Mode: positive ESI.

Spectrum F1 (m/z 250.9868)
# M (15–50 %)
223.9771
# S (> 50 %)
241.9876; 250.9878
Reads as inorganic or metal-containing ion. A better scan would help confirm this. Elutes at 86.4 min.

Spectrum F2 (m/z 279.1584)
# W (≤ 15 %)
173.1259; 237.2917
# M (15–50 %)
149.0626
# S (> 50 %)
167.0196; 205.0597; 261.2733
Ion formula C16H23O4+; adduct and structure open. A better scan would help confirm this. Some main peaks are unassigned, so the spectrum may be mixed. Elutes at 86.5 min.

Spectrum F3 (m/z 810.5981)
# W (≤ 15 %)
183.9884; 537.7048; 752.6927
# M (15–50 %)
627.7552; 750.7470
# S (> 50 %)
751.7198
Ion formula probably C46H85NO8P+. A better scan would help confirm this. Some main peaks are unassigned, so the spectrum may be mixed. Elutes at 86.6 min.

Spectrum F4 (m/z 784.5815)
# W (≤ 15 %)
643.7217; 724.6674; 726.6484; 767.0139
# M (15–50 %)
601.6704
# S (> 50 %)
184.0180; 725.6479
Ion formula probably C44H83NO8P+. A better scan would help confirm this. Some main peaks are unassigned, so the spectrum may be mixed. Elutes at 86.8 min.

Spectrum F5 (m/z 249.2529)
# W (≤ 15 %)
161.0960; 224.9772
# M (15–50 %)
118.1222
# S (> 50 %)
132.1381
Low-mass fragments fit 132.1381 C7H18NO+, 118.1222 C6H16NO+. Elutes at 87.0 min.

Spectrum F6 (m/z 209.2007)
# W (≤ 15 %)
100.1118 [C6H14N+]; 139.1229 [C8H15N2+]; 153.1387 [C9H17N2+]; 182.1901 [C12H24N+]
# S (> 50 %)
209.2007 [C13H25N2+ precursor]
Likely formula C13H24N2 ([M+H]+, ion C13H25N2+). Elutes at 87.1 min.

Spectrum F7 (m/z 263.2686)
# W (≤ 15 %)
205.0059; 220.9749
# M (15–50 %)
222.9764
# S (> 50 %)
132.1382 [C7H18NO+]
Ion formula probably C14H35N2O2+. Elutes at 87.2 min.

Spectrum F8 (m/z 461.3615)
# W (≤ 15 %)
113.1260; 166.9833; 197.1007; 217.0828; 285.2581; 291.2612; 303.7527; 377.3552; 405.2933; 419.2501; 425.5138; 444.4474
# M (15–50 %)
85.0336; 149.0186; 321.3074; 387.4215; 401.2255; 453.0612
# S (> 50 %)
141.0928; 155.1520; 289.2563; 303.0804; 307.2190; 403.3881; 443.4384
Ion formula probably C29H49O4+. A better scan would help confirm this. Some main peaks are unassigned, so the spectrum may be mixed. Elutes at 87.2 min.

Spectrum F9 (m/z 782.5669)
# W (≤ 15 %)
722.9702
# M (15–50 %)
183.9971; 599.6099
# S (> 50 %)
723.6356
Ion formula C42H82NNaO8P+; adduct and structure open. A better scan would help confirm this. Some main peaks are unassigned, so the spectrum may be mixed. Elutes at 87.3 min.

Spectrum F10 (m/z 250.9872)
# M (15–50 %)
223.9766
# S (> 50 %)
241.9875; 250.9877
Reads as inorganic or metal-containing ion. Elutes at 87.4 min.

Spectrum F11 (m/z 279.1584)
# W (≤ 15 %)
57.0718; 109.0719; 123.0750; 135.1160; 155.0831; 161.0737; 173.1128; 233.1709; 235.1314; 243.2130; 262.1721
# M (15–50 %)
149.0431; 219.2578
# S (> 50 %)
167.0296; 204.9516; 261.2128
Ion formula C16H23O4+; adduct and structure open. A better scan would help confirm this. Some main peaks are unassigned, so the spectrum may be mixed. Elutes at 87.5 min.

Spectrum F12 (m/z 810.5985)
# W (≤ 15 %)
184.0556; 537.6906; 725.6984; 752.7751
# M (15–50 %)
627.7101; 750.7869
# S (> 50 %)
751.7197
Ion formula C46H85NO8P+; adduct and structure open. A better scan would help confirm this. Some main peaks are unassigned, so the spectrum may be mixed. Elutes at 87.7 min.

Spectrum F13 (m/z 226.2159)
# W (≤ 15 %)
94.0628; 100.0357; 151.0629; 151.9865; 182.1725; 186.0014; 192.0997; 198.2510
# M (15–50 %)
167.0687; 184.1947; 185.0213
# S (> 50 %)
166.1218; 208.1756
Ion formula probably C14H28NO+. This ion alone may not settle the call. Some main peaks are unassigned, so the spectrum may be mixed. Elutes at 88.0 min.

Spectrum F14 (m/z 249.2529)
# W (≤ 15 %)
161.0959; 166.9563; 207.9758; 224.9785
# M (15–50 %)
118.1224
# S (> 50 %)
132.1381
Low-mass fragments fit 132.1381 C7H18NO+, 118.1224 C6H16NO+. Elutes at 88.0 min.

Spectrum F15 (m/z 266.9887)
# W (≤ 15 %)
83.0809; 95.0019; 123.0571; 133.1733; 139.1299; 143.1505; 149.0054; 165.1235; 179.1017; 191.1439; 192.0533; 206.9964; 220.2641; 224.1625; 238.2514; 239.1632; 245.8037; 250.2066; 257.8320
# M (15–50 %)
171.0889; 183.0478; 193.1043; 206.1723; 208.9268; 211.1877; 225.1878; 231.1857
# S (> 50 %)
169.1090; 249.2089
Reads as inorganic or metal-containing ion. A better scan would help confirm this. Elutes at 88.1 min.

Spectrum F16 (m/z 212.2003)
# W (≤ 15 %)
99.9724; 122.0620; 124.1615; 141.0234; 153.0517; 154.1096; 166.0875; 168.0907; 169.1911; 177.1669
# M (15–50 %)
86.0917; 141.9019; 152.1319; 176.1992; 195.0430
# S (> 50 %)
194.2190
Ion formula probably C13H26NO+. A better scan would help confirm this. Some main peaks are unassigned, so the spectrum may be mixed. Elutes at 88.1 min.

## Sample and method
Organism or sample type: Papio anubis
Acquired on: LTQ Orbitrap Velos (Thermo Scientific)
Material: fetal cardiac tissue
Data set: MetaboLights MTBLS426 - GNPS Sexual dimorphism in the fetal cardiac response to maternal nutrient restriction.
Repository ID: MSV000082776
